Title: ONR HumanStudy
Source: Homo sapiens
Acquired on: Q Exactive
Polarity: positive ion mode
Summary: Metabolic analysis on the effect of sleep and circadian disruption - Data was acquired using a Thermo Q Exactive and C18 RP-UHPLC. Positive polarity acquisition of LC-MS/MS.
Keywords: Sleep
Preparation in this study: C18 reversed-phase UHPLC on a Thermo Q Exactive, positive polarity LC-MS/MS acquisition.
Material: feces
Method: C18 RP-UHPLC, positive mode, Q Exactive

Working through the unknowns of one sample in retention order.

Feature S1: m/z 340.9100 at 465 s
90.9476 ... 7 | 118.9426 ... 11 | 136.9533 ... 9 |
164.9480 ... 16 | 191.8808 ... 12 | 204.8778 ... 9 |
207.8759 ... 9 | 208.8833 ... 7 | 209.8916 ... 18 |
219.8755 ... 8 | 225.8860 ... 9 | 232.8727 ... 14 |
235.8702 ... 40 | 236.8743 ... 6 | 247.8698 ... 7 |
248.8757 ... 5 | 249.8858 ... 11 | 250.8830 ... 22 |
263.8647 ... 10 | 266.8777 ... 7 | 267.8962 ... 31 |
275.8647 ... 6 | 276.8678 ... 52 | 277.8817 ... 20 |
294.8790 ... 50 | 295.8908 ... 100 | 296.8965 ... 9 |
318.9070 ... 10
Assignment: Likely inorganic or metal-containing ion. Estimated probability 0.80.

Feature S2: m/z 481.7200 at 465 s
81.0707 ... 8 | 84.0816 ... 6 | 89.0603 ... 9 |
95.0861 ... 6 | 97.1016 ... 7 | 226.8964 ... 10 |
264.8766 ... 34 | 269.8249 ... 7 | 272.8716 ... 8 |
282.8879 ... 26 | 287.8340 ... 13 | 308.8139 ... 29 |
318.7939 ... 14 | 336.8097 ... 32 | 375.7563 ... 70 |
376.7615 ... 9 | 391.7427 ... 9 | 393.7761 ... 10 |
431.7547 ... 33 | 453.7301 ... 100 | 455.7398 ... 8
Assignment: Low-mass fragments fit 97.1016 C7H13+, 95.0861 C7H11+, 89.0603 C4H9O2+, 84.0816 C5H10N+, 81.0707 C6H9+.

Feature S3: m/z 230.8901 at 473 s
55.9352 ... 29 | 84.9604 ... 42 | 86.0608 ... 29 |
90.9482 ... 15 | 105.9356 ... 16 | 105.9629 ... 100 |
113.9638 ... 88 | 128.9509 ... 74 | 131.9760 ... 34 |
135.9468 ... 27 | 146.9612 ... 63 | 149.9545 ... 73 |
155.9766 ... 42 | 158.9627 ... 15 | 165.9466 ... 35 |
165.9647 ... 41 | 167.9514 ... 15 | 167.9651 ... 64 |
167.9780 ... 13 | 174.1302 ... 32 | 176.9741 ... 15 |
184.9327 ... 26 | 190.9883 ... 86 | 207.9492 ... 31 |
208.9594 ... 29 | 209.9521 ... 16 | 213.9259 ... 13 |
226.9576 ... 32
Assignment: Likely inorganic or metal-containing ion. Estimated probability 0.80.

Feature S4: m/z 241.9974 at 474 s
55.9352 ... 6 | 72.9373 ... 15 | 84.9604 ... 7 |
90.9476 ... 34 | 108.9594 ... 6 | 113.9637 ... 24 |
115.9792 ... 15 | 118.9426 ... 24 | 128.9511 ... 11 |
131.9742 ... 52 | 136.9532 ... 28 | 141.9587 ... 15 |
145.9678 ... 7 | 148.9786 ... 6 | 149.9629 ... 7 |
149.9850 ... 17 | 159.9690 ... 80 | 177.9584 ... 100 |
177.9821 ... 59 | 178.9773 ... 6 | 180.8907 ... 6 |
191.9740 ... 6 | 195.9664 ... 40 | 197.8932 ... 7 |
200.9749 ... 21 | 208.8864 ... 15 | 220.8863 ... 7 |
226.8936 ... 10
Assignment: Likely inorganic or metal-containing ion. Estimated probability 0.80.

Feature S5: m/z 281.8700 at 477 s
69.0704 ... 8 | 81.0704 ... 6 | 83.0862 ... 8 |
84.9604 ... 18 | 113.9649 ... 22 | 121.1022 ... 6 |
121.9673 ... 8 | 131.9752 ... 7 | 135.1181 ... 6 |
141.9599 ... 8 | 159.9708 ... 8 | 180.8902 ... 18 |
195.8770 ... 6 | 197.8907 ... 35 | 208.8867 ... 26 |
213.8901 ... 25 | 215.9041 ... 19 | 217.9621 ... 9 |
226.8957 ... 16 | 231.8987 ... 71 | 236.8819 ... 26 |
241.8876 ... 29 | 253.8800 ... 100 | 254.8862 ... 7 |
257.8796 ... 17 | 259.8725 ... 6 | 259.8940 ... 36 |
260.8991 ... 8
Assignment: Likely inorganic or metal-containing ion. Estimated probability 0.80.

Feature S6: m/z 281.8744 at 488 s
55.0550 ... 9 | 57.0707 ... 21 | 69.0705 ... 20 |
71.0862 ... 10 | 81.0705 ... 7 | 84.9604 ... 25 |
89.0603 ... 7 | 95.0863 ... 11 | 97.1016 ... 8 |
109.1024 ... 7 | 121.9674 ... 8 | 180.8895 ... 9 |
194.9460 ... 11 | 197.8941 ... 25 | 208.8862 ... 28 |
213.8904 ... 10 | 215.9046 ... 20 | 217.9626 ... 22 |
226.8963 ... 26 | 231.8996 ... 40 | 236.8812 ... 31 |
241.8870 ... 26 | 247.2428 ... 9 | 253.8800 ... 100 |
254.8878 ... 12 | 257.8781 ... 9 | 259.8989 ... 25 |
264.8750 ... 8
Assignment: Likely inorganic or metal-containing ion. Estimated probability 0.80.

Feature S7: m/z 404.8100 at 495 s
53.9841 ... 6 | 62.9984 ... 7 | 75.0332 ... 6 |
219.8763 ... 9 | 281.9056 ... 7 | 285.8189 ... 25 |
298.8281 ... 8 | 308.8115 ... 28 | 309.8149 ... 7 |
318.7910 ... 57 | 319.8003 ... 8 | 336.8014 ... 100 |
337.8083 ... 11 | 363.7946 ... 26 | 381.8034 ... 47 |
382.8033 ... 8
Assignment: Likely inorganic or metal-containing ion. Estimated probability 0.80.

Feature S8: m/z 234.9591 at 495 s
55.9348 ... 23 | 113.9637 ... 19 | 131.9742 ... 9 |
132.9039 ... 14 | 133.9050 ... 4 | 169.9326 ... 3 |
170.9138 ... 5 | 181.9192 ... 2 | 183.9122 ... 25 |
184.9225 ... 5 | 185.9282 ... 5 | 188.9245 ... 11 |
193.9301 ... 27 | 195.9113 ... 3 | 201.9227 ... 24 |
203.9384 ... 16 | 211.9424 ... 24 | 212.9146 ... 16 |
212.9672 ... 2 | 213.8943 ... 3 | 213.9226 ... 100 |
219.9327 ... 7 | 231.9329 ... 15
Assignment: Likely inorganic or metal-containing ion. Estimated probability 0.80.

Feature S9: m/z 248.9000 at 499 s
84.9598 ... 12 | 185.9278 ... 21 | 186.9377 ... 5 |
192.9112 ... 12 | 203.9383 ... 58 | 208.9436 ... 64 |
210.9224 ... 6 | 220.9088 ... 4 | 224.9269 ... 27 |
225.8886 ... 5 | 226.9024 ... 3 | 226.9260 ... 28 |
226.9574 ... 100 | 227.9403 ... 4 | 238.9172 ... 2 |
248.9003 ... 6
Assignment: Likely inorganic or metal-containing ion. Estimated probability 0.80.

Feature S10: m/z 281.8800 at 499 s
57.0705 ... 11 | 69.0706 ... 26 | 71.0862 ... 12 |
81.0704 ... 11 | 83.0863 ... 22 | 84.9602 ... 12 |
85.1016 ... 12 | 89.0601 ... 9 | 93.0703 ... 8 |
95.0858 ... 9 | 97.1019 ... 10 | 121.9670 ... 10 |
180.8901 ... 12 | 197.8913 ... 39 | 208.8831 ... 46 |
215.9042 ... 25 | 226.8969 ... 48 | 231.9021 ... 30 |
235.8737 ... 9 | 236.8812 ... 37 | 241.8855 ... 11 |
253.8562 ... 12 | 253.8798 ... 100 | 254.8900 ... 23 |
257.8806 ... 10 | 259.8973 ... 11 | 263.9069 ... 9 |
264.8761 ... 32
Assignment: Likely inorganic or metal-containing ion. Estimated probability 0.80.

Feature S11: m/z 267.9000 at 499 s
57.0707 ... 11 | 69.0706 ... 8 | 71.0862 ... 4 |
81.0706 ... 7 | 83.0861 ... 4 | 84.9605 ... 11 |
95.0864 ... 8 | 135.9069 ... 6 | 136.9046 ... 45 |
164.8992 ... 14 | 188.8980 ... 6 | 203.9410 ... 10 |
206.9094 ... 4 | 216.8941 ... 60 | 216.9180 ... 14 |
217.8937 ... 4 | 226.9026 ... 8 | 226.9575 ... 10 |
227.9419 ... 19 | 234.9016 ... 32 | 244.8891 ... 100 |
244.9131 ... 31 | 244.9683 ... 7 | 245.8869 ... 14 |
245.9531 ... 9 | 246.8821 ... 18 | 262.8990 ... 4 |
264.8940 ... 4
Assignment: Likely inorganic or metal-containing ion. This scan alone may not settle the call. Estimated probability 0.78.

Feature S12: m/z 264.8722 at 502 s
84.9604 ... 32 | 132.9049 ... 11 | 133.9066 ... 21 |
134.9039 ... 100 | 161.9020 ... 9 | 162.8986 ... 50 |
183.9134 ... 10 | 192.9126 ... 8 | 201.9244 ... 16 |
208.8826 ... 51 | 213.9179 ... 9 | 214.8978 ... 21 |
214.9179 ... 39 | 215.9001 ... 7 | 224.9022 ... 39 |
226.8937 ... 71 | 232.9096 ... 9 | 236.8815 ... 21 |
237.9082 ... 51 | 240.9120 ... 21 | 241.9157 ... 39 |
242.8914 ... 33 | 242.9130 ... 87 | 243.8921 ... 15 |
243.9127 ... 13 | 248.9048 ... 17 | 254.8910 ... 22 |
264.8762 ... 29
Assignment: Likely inorganic or metal-containing ion. Estimated probability 0.80.

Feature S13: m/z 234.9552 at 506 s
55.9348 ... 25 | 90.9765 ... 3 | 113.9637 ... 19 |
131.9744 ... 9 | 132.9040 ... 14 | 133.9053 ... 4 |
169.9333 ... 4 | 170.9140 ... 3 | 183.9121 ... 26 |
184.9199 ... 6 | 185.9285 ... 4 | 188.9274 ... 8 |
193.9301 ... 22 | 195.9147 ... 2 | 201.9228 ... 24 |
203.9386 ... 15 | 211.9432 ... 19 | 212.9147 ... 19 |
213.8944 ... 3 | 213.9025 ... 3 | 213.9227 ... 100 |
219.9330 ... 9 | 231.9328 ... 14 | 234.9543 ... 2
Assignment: Likely inorganic or metal-containing ion. Estimated probability 0.80.

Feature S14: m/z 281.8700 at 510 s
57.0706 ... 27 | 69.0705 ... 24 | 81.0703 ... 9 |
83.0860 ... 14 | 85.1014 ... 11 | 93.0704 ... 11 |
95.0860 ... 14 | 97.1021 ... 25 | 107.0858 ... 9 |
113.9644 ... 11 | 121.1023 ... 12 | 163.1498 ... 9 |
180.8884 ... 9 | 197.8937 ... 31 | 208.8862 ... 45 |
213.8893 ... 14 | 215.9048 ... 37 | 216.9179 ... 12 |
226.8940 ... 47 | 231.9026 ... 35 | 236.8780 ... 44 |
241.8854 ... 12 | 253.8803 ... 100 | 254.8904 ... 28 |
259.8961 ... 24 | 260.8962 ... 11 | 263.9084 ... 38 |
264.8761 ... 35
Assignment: Low-mass fragments fit 81.0703 C6H9+, 69.0705 C5H9+, 57.0706 C4H9+.

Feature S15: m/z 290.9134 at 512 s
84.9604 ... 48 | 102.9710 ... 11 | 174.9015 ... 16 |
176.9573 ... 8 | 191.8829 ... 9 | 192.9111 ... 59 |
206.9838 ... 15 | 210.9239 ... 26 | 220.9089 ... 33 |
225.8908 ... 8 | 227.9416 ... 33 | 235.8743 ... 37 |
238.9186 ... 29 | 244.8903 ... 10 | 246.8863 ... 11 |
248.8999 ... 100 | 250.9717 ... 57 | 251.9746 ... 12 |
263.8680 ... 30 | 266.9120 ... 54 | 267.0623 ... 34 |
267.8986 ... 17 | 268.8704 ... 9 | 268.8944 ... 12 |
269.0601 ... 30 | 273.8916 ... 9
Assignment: Likely inorganic or metal-containing ion. Estimated probability 0.80.

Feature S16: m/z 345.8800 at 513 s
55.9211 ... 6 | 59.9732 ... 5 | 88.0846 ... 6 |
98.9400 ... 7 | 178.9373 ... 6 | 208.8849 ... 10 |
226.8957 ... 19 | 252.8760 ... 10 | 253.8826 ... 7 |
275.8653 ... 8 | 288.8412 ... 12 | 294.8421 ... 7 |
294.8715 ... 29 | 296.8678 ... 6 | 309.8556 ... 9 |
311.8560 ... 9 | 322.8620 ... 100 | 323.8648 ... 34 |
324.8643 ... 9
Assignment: Likely inorganic or metal-containing ion. Estimated probability 0.80.

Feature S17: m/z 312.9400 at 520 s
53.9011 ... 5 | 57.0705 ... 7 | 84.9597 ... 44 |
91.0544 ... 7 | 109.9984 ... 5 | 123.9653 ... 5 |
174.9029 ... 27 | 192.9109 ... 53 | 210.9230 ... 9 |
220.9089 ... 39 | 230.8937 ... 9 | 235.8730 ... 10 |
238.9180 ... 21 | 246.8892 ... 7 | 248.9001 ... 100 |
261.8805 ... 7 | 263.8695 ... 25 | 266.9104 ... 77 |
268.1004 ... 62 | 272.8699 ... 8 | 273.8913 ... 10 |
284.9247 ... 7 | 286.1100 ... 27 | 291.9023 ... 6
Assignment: Likely inorganic or metal-containing ion. Estimated probability 0.80.

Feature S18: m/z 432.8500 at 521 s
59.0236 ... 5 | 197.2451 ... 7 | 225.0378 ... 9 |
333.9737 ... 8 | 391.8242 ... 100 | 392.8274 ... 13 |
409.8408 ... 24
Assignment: Likely inorganic or metal-containing ion. Estimated probability 0.80.

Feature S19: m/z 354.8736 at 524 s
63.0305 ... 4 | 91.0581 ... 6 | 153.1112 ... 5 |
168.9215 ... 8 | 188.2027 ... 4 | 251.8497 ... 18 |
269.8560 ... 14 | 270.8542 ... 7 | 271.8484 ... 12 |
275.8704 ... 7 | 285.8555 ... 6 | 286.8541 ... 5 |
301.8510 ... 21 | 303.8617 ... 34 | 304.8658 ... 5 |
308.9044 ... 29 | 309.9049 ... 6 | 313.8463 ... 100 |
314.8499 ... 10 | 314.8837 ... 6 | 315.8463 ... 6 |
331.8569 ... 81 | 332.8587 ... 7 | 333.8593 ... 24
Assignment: Likely inorganic or metal-containing ion. Estimated probability 0.80.

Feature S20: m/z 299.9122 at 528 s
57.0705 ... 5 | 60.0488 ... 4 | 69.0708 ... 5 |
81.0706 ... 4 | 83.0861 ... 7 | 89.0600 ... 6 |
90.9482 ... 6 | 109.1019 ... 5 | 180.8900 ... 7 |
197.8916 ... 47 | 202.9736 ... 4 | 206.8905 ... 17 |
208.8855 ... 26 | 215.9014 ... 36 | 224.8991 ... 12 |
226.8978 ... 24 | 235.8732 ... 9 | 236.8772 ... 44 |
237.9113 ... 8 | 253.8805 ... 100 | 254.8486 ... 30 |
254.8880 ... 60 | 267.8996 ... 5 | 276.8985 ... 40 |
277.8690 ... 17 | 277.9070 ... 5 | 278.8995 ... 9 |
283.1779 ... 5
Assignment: Likely inorganic or metal-containing ion. Estimated probability 0.80.
